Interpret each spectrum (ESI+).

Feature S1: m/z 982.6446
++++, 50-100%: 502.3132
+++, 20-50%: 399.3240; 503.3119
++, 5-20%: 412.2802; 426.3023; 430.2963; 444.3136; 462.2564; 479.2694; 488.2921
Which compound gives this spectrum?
Tentative composition C54H90N2NaO12+. What was isolated is the M+1 isotope of that ion. tR 292 s.

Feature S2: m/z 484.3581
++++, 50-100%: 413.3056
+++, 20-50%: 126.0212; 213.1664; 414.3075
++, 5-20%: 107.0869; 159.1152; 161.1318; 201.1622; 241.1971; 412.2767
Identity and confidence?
Tentative composition C27H50NO6+. A better scan would help confirm this. tR 321 s.
Assigned peaks: 413.3056 C27H41O3+ (H9NO3 lost) | 201.1622 C15H21+ | 161.1318 C12H17+ | 159.1152 C12H15+
Chance of each structure for C27H46O6 [M+NH4]+: CC(CCC(O)C(C)C(=O)O)C1CCC2C3C(O)CC4CC(O)CCC4(C)C3CC(O)C12C, p=0.12 | CC(CCCC(CO)C(=O)O)C1CCC2C3C(O)CC4CC(O)CCC4(C)C3CC(O)C12C, p=0.12 | CC(CC(O)CC(C)C1CCC2C3C(O)CC4CC(O)CCC4(C)C3CC(O)C12C)C(=O)O, p=0.07 | CC(CCC(O)C(C)C1CCC2C3C(O)CC4CC(O)CCC4(C)C3CC(O)C12C)C(=O)O, p=0.05 | COCCOC(=O)CCC(C)C1CCC2C3C(O)CC4CC(O)CCC4(C)C3CC(O)C12C, p=0.05 | not listed, p=0.59

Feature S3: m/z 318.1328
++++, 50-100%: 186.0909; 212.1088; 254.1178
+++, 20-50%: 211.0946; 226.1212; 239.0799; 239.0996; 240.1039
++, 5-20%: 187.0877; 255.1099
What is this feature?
Likely formula C17H19NO5 ([M+H]+, ion C17H20NO5+). tR 218 s.
Assigned peaks: 255.1099 C12H17NO5+• | 254.1178 C16H16NO2+ (CH2O2 + H2O lost) | 226.1212 C15H16NO+ (C2H4O4 lost) | 211.0946 C11H15O4+ | 186.0909 C12H12NO+

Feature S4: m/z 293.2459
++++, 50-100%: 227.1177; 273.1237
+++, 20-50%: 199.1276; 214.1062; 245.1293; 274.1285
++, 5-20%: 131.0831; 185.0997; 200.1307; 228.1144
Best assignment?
Tentative composition C19H33O2+. Much of the strong signal is not assigned to this ion. tR 88 s.

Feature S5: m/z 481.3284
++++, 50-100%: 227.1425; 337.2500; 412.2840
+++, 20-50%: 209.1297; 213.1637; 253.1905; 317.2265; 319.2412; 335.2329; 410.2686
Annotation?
Tentative composition C26H45N2O6+. This ion alone may not settle the call. tR 271 s.
Assigned peaks: 410.2686 C26H36NO3+ (H9NO3 lost) | 337.2500 C24H33O+ | 319.2412 C24H31+ | 317.2265 C24H29+ | 253.1905 C14H25N2O2+ | 227.1425 C16H19O+ | 213.1637 C16H21+

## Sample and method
Source given for the study: animalia
Mass spectrometer: maXis
Preparation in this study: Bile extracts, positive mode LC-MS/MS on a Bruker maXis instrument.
Method: positive mode LC-MS/MS, maXis
Material: bile
Study: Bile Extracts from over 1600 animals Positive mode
